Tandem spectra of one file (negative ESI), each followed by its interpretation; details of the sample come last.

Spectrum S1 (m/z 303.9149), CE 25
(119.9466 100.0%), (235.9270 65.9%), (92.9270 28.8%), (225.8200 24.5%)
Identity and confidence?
Reads as inorganic or metal-containing ion. (p = 0.80). tR 1176 s.

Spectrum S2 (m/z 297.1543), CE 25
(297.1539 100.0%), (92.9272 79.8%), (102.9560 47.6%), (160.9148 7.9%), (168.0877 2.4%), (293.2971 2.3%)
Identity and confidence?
Reads as inorganic or metal-containing ion. (p = 0.80) The spectrum may be mixed. tR 1174 s.

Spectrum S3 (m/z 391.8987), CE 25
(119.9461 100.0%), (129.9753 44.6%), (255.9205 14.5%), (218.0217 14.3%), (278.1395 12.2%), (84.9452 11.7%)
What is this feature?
Reads as inorganic or metal-containing ion. A better scan would help confirm this. (p = 0.78). tR 1173 s.

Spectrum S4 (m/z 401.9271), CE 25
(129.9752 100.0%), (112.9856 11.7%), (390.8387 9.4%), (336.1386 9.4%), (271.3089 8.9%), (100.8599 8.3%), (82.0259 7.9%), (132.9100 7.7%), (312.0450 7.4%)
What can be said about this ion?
Reads as inorganic or metal-containing ion. (p = 0.65). tR 1173 s.

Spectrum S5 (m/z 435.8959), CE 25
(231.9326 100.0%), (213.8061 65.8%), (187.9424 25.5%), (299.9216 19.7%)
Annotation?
Reads as inorganic or metal-containing ion. (p = 0.80). tR 1174 s.

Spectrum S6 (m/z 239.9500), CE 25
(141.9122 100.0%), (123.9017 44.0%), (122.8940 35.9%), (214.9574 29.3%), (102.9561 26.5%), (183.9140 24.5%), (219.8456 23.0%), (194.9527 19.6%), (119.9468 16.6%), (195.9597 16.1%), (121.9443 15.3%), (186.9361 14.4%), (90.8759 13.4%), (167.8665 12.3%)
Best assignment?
Reads as inorganic or metal-containing ion. (p = 0.80). tR 1174 s.

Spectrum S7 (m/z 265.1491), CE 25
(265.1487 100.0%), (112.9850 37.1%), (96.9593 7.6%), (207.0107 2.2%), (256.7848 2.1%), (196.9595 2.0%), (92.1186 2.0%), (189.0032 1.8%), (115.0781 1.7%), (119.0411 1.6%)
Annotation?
Reads as inorganic or metal-containing ion. (p = 0.80). tR 1173 s.

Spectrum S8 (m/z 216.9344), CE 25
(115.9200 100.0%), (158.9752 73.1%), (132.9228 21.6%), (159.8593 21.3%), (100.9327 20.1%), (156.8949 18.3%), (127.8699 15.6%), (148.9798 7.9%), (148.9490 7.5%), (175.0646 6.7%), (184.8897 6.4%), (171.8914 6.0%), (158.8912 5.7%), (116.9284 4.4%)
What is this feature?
Reads as inorganic or metal-containing ion. (p = 0.80). tR 1173 s.

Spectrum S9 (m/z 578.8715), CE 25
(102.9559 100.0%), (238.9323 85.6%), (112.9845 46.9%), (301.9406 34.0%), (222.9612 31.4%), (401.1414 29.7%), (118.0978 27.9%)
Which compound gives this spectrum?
Reads as inorganic or metal-containing ion. A better scan would help confirm this. (p = 0.78). tR 1174 s.

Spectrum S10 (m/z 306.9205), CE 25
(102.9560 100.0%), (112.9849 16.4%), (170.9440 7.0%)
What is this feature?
Reads as inorganic or metal-containing ion. (p = 0.80). tR 1175 s.

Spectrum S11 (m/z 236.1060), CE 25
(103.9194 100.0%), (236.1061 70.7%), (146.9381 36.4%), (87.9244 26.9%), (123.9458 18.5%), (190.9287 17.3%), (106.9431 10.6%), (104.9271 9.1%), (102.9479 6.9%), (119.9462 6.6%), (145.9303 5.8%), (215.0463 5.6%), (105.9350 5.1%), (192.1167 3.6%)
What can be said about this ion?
Reads as inorganic or metal-containing ion. (p = 0.80) The spectrum may be mixed. tR 1173 s.

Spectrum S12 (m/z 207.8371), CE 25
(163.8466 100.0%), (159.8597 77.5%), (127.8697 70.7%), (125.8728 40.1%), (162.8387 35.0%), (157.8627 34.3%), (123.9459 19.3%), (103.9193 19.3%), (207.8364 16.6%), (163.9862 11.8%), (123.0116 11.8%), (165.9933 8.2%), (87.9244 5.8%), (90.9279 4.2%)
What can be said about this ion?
Reads as inorganic or metal-containing ion. (p = 0.80). tR 1175 s.

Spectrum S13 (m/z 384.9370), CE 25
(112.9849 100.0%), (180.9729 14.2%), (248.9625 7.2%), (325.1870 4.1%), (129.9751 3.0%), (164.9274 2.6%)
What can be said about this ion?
Probably not a sample metabolite as such: salt cluster ion, C6O6F9Na2-. (p = 0.96). tR 1175 s.

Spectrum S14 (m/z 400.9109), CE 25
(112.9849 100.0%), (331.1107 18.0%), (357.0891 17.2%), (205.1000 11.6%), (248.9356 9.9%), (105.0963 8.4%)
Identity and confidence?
Reads as inorganic or metal-containing ion. (p = 0.80). tR 1174 s.

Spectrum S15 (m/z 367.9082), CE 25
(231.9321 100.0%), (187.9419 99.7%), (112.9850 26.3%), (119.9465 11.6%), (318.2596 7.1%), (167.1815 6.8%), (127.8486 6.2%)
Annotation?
Reads as inorganic or metal-containing ion. (p = 0.80). tR 1174 s.

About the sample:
Source: Homo sapiens
Mass spectrometer: ABI Sciex 6600 TripleTOF
Strain: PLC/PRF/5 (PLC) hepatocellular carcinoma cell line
Material: Cultured cells
Genotype: wild type
Sample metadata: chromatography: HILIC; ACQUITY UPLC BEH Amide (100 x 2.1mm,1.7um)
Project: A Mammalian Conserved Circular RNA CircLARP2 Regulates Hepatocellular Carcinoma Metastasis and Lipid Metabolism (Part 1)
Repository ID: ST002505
